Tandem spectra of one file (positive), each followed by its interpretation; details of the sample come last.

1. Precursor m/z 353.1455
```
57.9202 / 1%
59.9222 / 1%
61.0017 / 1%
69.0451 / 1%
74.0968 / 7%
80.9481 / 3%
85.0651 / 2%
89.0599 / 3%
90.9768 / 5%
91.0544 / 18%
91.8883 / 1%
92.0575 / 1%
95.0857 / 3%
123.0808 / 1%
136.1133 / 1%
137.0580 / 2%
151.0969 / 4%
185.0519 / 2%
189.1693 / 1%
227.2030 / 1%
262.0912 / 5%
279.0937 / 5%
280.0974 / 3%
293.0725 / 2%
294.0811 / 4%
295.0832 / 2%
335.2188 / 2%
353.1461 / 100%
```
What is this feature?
[M]+ of C25H22P, probably Benzyltriphenylphosphonium, c1ccc(C[P+](c2ccccc2)(c2ccccc2)c2ccccc2)cc1. Retention time: 4.2 min.

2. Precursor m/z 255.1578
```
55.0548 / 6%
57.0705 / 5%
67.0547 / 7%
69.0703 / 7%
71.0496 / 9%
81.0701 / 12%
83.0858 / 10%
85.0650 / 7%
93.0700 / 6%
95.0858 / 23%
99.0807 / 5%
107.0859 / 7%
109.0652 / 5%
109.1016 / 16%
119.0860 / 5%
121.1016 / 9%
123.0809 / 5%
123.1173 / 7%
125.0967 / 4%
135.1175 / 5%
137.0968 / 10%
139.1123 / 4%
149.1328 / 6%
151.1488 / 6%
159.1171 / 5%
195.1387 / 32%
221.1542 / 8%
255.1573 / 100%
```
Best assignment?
Fragments with one fitting formula: 151.1488 C11H19+, 149.1328 C11H17+, 139.1123 C9H15O+, 137.0968 C9H13O+, 135.1175 C10H15+, 125.0967 C8H13O+, 123.1173 C9H15+, 123.0809 C8H11O+, 121.1016 C9H13+, 119.0860 C9H11+, 109.1016 C8H13+, 109.0652 C7H9O+, 107.0859 C8H11+, 99.0807 C6H11O+, 95.0858 C7H11+, 93.0700 C7H9+, 85.0650 C5H9O+, 83.0858 C6H11+, 81.0701 C6H9+, 71.0496 C4H7O+, 69.0703 C5H9+, 67.0547 C5H7+, 57.0705 C4H9+, 55.0548 C4H7+. Ranked ion formulas (unconfirmed): C12H24NaO4+ (score 0.16, explains 95%). Retention time: 4.2 min.

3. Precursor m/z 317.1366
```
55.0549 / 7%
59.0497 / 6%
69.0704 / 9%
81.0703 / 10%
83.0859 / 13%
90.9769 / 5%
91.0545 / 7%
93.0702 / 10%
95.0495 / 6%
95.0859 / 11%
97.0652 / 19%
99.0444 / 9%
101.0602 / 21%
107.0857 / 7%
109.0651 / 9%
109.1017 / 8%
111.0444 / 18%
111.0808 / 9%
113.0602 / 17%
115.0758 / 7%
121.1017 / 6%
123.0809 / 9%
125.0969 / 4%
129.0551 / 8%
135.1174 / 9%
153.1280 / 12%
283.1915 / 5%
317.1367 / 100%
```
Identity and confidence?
Best ion formula, uncertain: C16H22NaO5+. Retention time: 4.2 min.
Peak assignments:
  317.1367: C16H22NaO5+ precursor
  153.1280: C10H17O+
  135.1174: C10H15+
  129.0551: C6H9O3+
  125.0969: C8H13O+
  123.0809: C8H11O+
  121.1017: C9H13+
  115.0758: C6H11O2+
  113.0602: C6H9O2+
  111.0808: C7H11O+
  111.0444: C6H7O2+
  109.1017: C8H13+
  109.0651: C7H9O+
  107.0857: C8H11+
  101.0602: C5H9O2+
  99.0444: C5H7O2+
  97.0652: C6H9O+
  95.0859: C7H11+
  95.0495: C6H7O+
  93.0702: C7H9+
  91.0545: C7H7+
  83.0859: C6H11+
  81.0703: C6H9+
  69.0704: C5H9+
  59.0497: C3H7O+
  55.0549: C4H7+

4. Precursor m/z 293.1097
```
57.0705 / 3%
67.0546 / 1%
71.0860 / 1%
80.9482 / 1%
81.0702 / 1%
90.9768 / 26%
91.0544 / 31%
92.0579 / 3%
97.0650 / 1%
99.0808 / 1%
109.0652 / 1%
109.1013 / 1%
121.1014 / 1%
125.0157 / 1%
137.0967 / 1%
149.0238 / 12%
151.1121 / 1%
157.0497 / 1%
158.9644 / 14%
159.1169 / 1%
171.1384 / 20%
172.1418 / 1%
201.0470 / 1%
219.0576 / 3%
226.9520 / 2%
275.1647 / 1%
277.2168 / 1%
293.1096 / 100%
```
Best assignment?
The ion is C19H18OP+. Retention time: 4.2 min.

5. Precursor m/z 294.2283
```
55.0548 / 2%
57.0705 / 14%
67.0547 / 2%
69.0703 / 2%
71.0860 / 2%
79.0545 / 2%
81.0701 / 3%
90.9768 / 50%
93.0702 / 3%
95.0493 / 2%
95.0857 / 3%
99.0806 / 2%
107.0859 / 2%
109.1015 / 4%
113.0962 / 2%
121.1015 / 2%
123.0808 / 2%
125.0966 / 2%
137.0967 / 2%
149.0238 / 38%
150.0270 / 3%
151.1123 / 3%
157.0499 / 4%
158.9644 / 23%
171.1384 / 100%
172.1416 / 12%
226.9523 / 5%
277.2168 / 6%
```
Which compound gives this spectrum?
The ion is C14H32NO5+. Some main peaks are unassigned, so the spectrum may be mixed. Retention time: 4.3 min.

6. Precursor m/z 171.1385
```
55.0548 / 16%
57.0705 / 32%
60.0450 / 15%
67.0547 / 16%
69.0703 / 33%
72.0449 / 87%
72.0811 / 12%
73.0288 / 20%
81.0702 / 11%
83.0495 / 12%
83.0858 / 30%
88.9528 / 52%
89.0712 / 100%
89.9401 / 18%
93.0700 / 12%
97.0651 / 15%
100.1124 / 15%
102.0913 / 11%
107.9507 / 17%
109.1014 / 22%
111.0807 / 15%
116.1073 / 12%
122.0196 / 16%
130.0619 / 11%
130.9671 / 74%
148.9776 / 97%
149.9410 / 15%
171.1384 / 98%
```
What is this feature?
Best ion formula, uncertain: C10H19O2+. Possibly formed in the source. Some main peaks are unassigned, so the spectrum may be mixed. Retention time: 4.3 min.

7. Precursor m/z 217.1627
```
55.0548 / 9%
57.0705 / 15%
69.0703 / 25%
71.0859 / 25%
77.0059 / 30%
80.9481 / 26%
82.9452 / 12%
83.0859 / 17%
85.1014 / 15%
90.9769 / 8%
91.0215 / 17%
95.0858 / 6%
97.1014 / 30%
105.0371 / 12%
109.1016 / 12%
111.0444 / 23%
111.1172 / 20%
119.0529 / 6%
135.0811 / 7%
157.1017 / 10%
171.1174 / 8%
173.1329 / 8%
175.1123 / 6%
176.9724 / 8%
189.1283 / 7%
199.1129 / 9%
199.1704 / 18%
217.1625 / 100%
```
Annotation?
Best ion formula, uncertain: C12H25OS+. The call may need more than this one scan. Retention time: 4.3 min.
Peak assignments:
  217.1625: C12H25OS+ precursor
  119.0529: C5H11OS+
  111.1172: C8H15+
  109.1016: C8H13+
  105.0371: C4H9OS+
  97.1014: C7H13+
  95.0858: C7H11+
  91.0215: C3H7OS+
  85.1014: C6H13+
  83.0859: C6H11+
  77.0059: C2H5OS+
  71.0859: C5H11+
  69.0703: C5H9+
  57.0705: C4H9+
  55.0548: C4H7+

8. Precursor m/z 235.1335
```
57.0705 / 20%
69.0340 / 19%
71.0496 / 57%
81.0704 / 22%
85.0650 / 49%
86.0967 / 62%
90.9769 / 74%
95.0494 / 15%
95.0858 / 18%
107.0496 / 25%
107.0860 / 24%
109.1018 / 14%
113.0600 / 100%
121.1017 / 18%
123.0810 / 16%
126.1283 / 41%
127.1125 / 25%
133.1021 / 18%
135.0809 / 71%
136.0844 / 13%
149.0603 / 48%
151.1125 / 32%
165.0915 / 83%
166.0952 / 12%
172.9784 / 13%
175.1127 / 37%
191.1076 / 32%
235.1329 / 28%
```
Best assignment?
Precursor loses C2H4O2 to 175.1127. Fragments with one fitting formula: 151.1125 C10H15O+, 135.0809 C9H11O+, 133.1021 C10H13+, 127.1125 C8H15O+, 126.1283 C8H16N+, 123.0810 C8H11O+, 121.1017 C9H13+, 113.0600 C6H9O2+, 109.1018 C8H13+, 107.0860 C8H11+, 107.0496 C7H7O+, 95.0858 C7H11+, 95.0494 C6H7O+, 86.0967 C5H12N+, 85.0650 C5H9O+, 81.0704 C6H9+, 71.0496 C4H7O+, 69.0340 C4H5O+, 57.0705 C4H9+. Retention time: 4.3 min.

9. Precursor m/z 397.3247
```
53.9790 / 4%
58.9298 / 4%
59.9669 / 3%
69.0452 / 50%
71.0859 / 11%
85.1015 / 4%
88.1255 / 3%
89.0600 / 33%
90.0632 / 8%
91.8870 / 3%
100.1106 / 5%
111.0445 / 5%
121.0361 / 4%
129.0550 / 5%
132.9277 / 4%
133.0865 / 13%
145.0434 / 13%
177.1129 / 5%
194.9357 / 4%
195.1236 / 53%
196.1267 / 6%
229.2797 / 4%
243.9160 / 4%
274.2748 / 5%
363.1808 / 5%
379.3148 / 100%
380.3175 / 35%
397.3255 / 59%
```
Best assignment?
Precursor loses H2O to 379.3148. Fragments with one fitting formula: 133.0865 C6H13O3+, 89.0600 C4H9O2+, 71.0859 C5H11+, 69.0452 C3H5N2+. Retention time: 4.3 min.

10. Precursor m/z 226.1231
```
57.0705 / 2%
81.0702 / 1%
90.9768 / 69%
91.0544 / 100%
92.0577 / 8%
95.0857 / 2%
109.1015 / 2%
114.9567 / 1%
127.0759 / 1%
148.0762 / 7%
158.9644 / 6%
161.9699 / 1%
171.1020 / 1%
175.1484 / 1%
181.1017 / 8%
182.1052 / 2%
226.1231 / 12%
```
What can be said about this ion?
Best ion formula, uncertain: C15H16NO+. Retention time: 4.4 min.
Peak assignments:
  226.1231: C15H16NO+ precursor
  181.1017: C14H13+
  148.0762: C9H10NO+
  91.0544: C7H7+

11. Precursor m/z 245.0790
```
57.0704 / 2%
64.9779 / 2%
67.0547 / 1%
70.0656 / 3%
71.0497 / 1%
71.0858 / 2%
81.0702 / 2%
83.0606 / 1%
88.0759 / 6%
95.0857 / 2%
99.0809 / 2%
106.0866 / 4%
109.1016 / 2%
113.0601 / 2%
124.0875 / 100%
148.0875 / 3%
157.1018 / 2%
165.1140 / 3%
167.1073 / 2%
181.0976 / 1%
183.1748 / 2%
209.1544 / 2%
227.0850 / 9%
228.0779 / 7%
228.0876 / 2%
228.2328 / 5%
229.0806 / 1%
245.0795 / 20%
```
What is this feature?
The ion is C12H14NaO4+. This ion alone may not settle the call. Retention time: 4.4 min.

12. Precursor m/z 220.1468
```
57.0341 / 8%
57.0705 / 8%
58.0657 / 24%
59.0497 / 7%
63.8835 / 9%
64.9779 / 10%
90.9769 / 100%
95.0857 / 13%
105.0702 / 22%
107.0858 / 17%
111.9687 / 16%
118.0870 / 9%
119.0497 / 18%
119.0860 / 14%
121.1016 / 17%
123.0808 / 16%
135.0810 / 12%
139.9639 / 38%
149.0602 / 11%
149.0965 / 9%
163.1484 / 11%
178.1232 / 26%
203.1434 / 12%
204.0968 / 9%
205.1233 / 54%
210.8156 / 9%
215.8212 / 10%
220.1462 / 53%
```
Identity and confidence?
Fragments with one fitting formula: 163.1484 C12H19+, 149.0965 C10H13O+, 135.0810 C9H11O+, 123.0808 C8H11O+, 121.1016 C9H13+, 119.0860 C9H11+, 59.0497 C3H7O+, 58.0657 C3H8N+, 57.0705 C4H9+, 57.0341 C3H5O+. Retention time: 4.4 min.

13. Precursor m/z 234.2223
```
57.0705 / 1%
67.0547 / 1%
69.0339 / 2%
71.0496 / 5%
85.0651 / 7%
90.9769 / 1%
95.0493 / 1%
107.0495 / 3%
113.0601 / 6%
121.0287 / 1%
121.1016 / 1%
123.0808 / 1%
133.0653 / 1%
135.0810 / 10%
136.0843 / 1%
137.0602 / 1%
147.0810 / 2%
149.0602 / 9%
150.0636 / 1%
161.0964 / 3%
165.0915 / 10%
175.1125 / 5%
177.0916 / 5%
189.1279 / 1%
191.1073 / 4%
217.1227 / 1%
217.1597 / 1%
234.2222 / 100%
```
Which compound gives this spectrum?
Fragments with one fitting formula: 121.1016 C9H13+, 67.0547 C5H7+, 57.0705 C4H9+. Retention time: 4.4 min.

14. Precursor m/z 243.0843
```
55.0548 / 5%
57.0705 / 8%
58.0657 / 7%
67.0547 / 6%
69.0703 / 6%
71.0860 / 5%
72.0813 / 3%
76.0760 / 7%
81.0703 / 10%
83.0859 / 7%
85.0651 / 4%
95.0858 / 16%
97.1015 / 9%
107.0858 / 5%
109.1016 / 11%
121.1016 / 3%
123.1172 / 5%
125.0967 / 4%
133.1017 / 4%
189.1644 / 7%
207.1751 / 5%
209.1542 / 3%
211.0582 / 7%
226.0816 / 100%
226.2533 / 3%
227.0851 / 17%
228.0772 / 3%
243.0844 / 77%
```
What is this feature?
Ranked ion formulas (unconfirmed): C15H15OS+ (score 0.73, explains 77%). Assuming C15H15OS+: main product ions: 211.0582 C14H11S+, 107.0858 C8H11+, 95.0858 C7H11+, 81.0703 C6H9+, 69.0703 C5H9+, 67.0547 C5H7+, 57.0705 C4H9+, 55.0548 C4H7+. Retention time: 4.5 min.

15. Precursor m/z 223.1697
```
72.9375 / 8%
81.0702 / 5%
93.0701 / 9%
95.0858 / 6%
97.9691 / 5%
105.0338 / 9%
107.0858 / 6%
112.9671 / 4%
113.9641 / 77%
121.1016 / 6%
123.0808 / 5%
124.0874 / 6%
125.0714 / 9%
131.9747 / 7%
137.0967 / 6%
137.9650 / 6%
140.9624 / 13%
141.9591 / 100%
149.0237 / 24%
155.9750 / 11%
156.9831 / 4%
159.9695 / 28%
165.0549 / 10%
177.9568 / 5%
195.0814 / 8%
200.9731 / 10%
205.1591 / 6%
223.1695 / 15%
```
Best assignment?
The ion is C14H23O2+. This ion alone may not settle the call. Some main peaks are unassigned, so the spectrum may be mixed. Retention time: 4.5 min.

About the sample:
Instrument: Q Exactive
This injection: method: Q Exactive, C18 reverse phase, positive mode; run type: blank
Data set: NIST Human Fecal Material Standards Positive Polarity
